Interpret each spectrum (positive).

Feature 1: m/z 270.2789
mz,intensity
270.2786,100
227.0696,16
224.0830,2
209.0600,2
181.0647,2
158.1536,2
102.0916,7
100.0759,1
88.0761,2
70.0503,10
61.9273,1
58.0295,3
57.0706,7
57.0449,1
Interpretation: Best ion formula, uncertain: C17H36NO+. It comes off at 479 s.

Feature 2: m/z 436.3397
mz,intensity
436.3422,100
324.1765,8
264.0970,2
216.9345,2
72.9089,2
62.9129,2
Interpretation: Composition C24H47NNaO4+; not identified further. This ion alone may not settle the call. It comes off at 485 s.

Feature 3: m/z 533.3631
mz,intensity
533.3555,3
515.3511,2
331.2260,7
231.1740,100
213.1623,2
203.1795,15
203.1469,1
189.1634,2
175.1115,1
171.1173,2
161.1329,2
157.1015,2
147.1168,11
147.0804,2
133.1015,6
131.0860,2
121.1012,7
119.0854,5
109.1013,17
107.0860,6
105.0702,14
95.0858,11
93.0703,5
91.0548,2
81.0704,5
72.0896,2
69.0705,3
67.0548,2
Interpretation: Ranked ion formulas (unconfirmed): C35H49O4+, score 0.80. If C35H49O4+: fragment formulas: 331.2260 C21H31O3+, 231.1740 C16H23O+, 203.1795 C15H23+, 147.1168 C11H15+, 133.1015 C10H13+, 121.1012 C9H13+, 119.0854 C9H11+, 109.1013 C8H13+, 107.0860 C8H11+, 105.0702 C8H9+, 95.0858 C7H11+, 93.0703 C7H9+, 81.0704 C6H9+. It comes off at 513 s.

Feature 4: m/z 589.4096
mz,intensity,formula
589.4151,8,C35H57O7+ (precursor)
186.0551,7,
177.0545,100,C10H9O3+
149.0594,4,C9H9O2+
145.0283,39,C9H5O2+
117.0336,15,C8H5O+
89.0388,6,C7H5+
83.0859,1,
81.0704,1,
69.0705,3,
55.0551,1,
Interpretation: Best ion formula, uncertain: C35H57O7+. It comes off at 531 s.

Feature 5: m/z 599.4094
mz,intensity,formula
599.4087,43,C40H55O4+ (precursor)
529.3675,100,C36H49O3+ (C4H6O lost)
511.3576,7,C36H47O2+ (C4H8O2 lost)
367.2277,8,C24H31O3+
315.1949,5,C20H27O3+
285.2205,12,C20H29O+
271.1689,6,C18H23O2+
255.1742,4,C18H23O+
243.1733,4,C17H23O+
229.1582,6,C16H21O+
215.1791,19,C16H23+
211.1120,4,C15H15O+
189.1634,6,C14H21+
175.1478,6,C13H19+
175.1118,9,C12H15O+
159.1168,5,C12H15+
147.1166,2,
147.0801,6,C10H11O+
145.1007,4,C11H13+
133.0651,10,C9H9O+
119.0852,9,C9H11+
109.1013,6,C8H13+
107.0858,5,C8H11+
105.0702,9,C8H9+
95.0858,7,C7H11+
81.0705,8,C6H9+
69.0706,4,
67.0549,2,
Interpretation: Best ion formula, uncertain: C40H55O4+. It comes off at 550 s.

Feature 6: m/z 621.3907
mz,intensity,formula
621.3898,100,C40H54NaO4+ (precursor)
603.3818,14,C40H52NaO3+ (H2O lost)
593.3931,1,
581.3976,10,
551.3533,1,
550.3447,1,
539.0711,1,
532.6480,1,
457.2723,3,
445.2710,1,C28H38NaO3+ (C12H16O lost)
443.2592,3,
373.7169,1,
235.9599,1,
223.0507,1,
221.2713,1,
159.0806,1,C11H11O+
149.0793,1,
124.9074,1,
85.9857,1,
81.0703,1,C6H9+
79.9137,1,
Interpretation: Best ion formula, uncertain: C40H54NaO4+. This ion alone may not settle the call. It comes off at 553 s.

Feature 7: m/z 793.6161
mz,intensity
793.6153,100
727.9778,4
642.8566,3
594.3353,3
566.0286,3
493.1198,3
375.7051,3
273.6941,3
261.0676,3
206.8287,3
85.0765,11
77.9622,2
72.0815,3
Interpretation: By mass alone: 85.0765 C4H9N2+, 72.0815 C4H10N+. It comes off at 609 s.

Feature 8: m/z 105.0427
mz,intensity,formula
105.0450,79,C6H5N2+ (precursor)
103.0546,3,
64.0188,100,C4H2N+ (C2H3N lost)
59.9340,2,
55.0186,37,
Interpretation: Best ion formula, uncertain: C6H5N2+. It comes off at 656 s.

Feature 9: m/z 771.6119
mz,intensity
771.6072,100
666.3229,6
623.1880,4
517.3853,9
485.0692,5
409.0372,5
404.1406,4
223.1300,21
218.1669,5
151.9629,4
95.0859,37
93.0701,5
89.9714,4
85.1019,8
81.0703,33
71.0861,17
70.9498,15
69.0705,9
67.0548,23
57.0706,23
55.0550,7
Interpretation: By mass alone: 95.0859 C7H11+, 93.0701 C7H9+, 85.1019 C6H13+, 81.0703 C6H9+, 71.0861 C5H11+, 69.0705 C5H9+, 67.0548 C5H7+, 57.0706 C4H9+, 55.0550 C4H7+. It comes off at 686 s.

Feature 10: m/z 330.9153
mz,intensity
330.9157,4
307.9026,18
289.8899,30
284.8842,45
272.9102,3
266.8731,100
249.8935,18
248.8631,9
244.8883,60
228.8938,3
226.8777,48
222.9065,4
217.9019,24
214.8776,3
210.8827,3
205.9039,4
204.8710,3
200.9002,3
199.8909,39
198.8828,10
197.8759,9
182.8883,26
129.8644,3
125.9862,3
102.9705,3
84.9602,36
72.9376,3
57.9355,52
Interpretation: Reads as inorganic or metal-containing ion. It comes off at 730 s.

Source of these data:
Acquired on: Q Exactive Plus
Run details: method: C18 reverse phase, positive mode, Q Exactive Plus; state: OR; extract: methanol/dichloromethane/ethyl acetate/acetonitrile 1:1:1:1; material: backyard soil; setting: city: Coos Bay
Study: Universtiy of Oklahoma USA soils 2019
Repository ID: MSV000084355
